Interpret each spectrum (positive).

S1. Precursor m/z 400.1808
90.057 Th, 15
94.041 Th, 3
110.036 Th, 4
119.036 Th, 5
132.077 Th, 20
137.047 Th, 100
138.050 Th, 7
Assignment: By mass alone: 90.057 C3H8NO2+. No formula scored well. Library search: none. Observed at 0.6 min.

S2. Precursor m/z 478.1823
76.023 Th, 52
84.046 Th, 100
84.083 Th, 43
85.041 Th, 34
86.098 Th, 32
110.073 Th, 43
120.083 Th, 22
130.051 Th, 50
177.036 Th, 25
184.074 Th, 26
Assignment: By mass alone: 86.098 C5H12N+, 85.041 C3H5N2O+, 84.083 C5H10N+, 84.046 C4H6NO+. No formula scored well. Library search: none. Observed at 2.2 min.

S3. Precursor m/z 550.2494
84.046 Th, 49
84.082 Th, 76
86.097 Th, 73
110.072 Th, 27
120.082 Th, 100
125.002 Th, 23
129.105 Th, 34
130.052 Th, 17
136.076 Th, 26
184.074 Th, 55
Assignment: By mass alone: 86.097 C5H12N+, 84.082 C5H10N+, 84.046 C4H6NO+. No formula scored well. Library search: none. Observed at 2.3 min.

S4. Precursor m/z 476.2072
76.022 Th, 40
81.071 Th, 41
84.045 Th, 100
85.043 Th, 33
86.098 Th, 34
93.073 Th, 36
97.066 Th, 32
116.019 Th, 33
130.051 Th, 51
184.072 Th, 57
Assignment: By mass alone: 86.098 C5H12N+. No formula scored well. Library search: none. Observed at 2.5 min.

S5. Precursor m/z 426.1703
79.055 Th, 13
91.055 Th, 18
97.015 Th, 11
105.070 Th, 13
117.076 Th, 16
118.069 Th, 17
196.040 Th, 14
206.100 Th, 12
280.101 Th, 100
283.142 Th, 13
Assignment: Ranked ion formulas (unconfirmed): C19H28N3O6S+ 0.10. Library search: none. Observed at 2.6 min.

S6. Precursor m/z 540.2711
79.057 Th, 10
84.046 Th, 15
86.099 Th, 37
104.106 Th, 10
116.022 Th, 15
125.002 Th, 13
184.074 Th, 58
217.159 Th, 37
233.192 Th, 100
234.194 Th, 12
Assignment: By mass alone: 104.106 C5H14NO+, 86.099 C5H12N+, 84.046 C4H6NO+. No formula scored well. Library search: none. Observed at 2.8 min.

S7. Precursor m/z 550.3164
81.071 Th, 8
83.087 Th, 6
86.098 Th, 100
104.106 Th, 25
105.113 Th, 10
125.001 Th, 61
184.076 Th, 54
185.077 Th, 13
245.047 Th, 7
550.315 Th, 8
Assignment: Best ion formula, uncertain: C26H49NO9P+. Likely class: Glycerophospholipids. Estimated probability 0.64. Observed at 2.9 min.
Peak assignments: 81.071 C6H9+; 83.087 C6H11+; 86.098 C5H12N+; 104.106 C5H14NO+; 125.001 C2H6O4P+; 550.315 C26H49NO9P+ precursor

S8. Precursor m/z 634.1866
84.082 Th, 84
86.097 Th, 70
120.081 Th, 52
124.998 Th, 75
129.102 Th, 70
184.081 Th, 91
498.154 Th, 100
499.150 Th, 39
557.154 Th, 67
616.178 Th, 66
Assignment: Losses from the precursor: H2O to 616.178. Ranked ion formulas (unconfirmed): C26H31F3N3O12+ 0.83; C32H32N3O9S+ 0.14. The first would be C26H30F3N3O12 as [M+H]+. Assuming C26H31F3N3O12+: main product ions: 616.178 C26H29F3N3O11+, 557.154 C25H27F2O12+, 129.102 C6H13N2O+, 86.097 C5H12N+, 84.082 C5H10N+. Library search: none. Observed at 3.0 min.

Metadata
Source: Mus musculus
Acquired on: maXis
Study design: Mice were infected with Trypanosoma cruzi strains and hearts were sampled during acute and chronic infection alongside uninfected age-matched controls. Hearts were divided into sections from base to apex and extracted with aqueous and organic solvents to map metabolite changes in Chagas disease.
This injection: health: uninfected control; material: heart tissue
Title: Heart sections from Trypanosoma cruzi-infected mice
